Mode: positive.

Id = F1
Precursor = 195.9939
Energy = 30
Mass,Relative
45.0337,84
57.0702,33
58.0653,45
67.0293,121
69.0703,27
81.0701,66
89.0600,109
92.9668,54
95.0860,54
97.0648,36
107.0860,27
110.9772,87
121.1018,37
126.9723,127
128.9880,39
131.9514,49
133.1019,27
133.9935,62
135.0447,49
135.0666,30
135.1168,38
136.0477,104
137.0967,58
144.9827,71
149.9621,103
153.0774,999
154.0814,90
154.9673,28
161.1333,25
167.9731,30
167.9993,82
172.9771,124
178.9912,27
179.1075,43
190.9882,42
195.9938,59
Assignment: No confident formula. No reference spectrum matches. Retention time: 5.1 min.

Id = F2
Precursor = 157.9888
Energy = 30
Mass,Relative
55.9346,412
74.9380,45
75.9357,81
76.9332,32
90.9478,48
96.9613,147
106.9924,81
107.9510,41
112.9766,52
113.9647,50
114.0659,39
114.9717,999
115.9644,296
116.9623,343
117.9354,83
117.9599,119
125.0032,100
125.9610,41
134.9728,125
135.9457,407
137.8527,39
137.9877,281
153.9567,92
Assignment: Reads as inorganic or metal-containing ion. Retention time: 5.1 min.

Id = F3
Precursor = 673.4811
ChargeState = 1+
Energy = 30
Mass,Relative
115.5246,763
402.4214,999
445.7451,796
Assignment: Best ion formula, uncertain: C37H70O8P+. This scan alone may not settle the call. Much of the strong signal is not assigned to this ion. Retention time: 5.1 min.

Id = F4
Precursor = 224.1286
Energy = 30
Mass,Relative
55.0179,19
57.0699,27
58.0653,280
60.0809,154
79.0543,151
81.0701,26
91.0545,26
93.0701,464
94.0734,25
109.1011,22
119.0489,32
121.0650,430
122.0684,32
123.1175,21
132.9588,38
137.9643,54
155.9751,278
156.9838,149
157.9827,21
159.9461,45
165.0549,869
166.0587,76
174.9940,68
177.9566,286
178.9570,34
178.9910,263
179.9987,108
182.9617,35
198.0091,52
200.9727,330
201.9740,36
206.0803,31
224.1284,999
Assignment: Best ion formula, uncertain: C12H18NO3+. Retention time: 5.1 min.
Peaks:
  m/z 58.0653 C3H8N+
  m/z 60.0809 C3H10N+
  m/z 79.0543 C6H7+
  m/z 93.0701 C7H9+
  m/z 121.0650 C8H9O+
  m/z 165.0549 C9H9O3+
  m/z 224.1284 precursor

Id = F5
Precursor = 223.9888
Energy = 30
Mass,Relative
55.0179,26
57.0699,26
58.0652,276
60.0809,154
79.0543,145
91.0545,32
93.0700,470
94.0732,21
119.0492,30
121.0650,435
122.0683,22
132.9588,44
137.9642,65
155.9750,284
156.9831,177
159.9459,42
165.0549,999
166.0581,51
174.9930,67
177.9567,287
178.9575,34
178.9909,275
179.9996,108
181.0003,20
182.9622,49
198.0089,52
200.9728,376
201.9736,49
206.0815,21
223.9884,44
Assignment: No confident formula. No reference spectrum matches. The spectrum may be mixed. Retention time: 5.1 min.

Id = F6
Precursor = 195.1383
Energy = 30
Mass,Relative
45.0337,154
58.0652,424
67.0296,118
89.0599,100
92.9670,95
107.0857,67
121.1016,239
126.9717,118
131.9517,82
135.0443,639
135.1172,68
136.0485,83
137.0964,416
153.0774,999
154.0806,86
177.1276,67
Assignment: Ion C12H19O2+, likely [M+H]+ of C12H18O2; structure open. Much of the strong signal is not assigned to this ion. The spectrum may be mixed. Retention time: 5.1 min.

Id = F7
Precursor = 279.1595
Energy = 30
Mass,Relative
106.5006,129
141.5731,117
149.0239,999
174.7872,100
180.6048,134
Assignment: Ion formula C16H23O4+; adduct and structure open. Likely class: Benzene and substituted derivatives. This scan alone may not settle the call. Retention time: 5.1 min.
Peaks:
  m/z 149.0239 C8H5O3+
Possible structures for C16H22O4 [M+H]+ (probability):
  0.19 Diisobutyl phthalate, CC(C)COC(=O)c1ccccc1C(=O)OCC(C)C
  0.05 Octyl hydrogen phthalate, CCCCCCCCOC(=O)c1ccccc1C(=O)O
  0.05 Dibutyl phthalate, CCCCOC(=O)c1ccccc1C(=O)OCCCC
  0.04 MEHP, CCCCC(CC)COC(=O)c1ccccc1C(=O)O
  0.67 none of these

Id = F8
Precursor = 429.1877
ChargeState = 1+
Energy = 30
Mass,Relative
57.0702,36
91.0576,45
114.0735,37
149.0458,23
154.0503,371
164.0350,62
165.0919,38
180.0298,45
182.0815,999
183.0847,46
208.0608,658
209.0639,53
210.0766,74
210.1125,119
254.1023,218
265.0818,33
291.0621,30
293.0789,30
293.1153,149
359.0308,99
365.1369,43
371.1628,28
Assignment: Best ion formula, uncertain: C19H29N2O9+. Another ion of the same compound would help confirm this. Retention time: 5.1 min.
Peaks:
  m/z 154.0503 C7H8NO3+
  m/z 164.0350 C8H6NO3+
  m/z 180.0298 C8H6NO4+
  m/z 182.0815 C9H12NO3+
  m/z 208.0608 C10H10NO4+
  m/z 210.0766 C10H12NO4+
  m/z 210.1125 C11H16NO3+
  m/z 254.1023 C12H16NO5+

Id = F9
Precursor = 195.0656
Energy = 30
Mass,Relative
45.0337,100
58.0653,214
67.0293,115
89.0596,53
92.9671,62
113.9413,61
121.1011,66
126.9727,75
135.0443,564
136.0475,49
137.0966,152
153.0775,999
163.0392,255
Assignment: Ion C10H11O4+, likely [M+H]+ of C10H10O4; structure open. The spectrum may be mixed. Retention time: 5.1 min.

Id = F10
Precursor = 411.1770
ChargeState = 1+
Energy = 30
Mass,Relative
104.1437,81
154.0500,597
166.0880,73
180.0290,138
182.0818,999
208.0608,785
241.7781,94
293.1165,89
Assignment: Ion C19H27N2O8+, likely [M+H]+ of C19H26N2O8; structure open. Retention time: 5.2 min.
Peaks:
  m/z 154.0500 C7H8NO3+
  m/z 180.0290 C8H6NO4+
  m/z 182.0818 C9H12NO3+
  m/z 208.0608 C10H10NO4+

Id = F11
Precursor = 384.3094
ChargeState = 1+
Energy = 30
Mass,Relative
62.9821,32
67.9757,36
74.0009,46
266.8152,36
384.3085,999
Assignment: Ion formula C20H43NNaO4+; adduct and structure open. Another ion of the same compound would help confirm this. Retention time: 5.2 min.

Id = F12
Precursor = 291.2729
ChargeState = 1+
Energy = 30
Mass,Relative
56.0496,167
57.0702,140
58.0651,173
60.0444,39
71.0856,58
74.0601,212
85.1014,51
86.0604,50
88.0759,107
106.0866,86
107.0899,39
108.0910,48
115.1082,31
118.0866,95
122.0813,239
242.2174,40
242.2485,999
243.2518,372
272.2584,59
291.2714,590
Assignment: Ion formula C16H36NO3+; adduct and structure open. The selected precursor is its M+1 isotope peak. Retention time: 5.2 min.

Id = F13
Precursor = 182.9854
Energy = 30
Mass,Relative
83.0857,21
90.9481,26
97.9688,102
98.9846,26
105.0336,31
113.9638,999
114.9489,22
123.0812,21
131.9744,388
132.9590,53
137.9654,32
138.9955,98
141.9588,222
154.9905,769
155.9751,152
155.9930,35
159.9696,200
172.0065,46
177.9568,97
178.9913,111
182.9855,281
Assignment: Reads as inorganic or metal-containing ion. Retention time: 5.2 min.

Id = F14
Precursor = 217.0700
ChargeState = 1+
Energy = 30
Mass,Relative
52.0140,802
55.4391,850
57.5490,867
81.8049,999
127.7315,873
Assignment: Ion formula C8H10N4NaO2+; adduct and structure open. Another ion of the same compound would help confirm this. Retention time: 5.2 min.

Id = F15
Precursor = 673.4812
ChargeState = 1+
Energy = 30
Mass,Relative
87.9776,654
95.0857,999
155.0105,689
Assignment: Best ion formula, uncertain: C37H70O8P+. Retention time: 5.2 min.
Peaks:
  m/z 95.0857 C7H11+
  m/z 155.0105 C3H8O5P+
Possible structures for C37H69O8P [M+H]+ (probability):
  0.10 CCCCCC=CCC=CCCCCCCCCCC(=O)OC(COC(=O)CCCCCCCCCCC)COP(=O)(O)OCC
  0.04 CCCCCC=CCC=CCCCCCCCC(=O)OC(COC(=O)CCCCCCCCCCCCC)COP(=O)(O)OCC
  0.04 CCCCCC=CCC=CCCCCCCCC(=O)OC(COC(=O)CCCCCCCCCCCCCC)COP(=O)(O)OC
  0.03 CCCCCCC=CCC=CCCCCCCCCCC(=O)OC(COC(=O)CCCCCCCCCCC)COP(=O)(O)OC
  0.03 CCCCCC=CCC=CCCCCCCCCCC(=O)OC(COC(=O)CCCCCCCCCCCC)COP(=O)(O)OC
  0.76 none of these

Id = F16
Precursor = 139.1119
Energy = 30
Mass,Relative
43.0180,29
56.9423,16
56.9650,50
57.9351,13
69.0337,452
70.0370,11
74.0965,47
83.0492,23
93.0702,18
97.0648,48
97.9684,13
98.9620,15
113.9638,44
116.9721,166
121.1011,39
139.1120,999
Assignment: [M+H]+ of C9H14O, probably Isophorone, CC1=CC(=O)CC(C)(C)C1. Retention time: 5.2 min.
Peaks:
  m/z 43.0180 C2H3O+
  m/z 69.0337 C4H5O+
  m/z 83.0492 C5H7O+
  m/z 97.0648 C6H9O+
  m/z 121.1011 C9H13+
  m/z 139.1120 precursor
Possible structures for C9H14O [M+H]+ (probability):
  0.72 Isophorone, CC1=CC(=O)CC(C)(C)C1
  0.06 3,4,5-trimethylcyclohex-2-en-1-one, CC1=CC(=O)CC(C)C1C
  0.06 4-ethyl-3,4-dimethylcyclopent-2-en-1-one, CCC1(C)CC(=O)C=C1C
  0.04 3,6-dimethylcyclohept-2-en-1-one, CC1=CC(=O)CC(C)CC1
  0.12 none of these

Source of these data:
Source: Chryseobacterium timonianum
Mass spectrometer: Thermo Orbitrap Exploris 120
Material: sterilized milk culture
Strain: isolate G5
Method: positive ion mode
Treatment: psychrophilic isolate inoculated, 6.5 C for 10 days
Group: psychrophile
Run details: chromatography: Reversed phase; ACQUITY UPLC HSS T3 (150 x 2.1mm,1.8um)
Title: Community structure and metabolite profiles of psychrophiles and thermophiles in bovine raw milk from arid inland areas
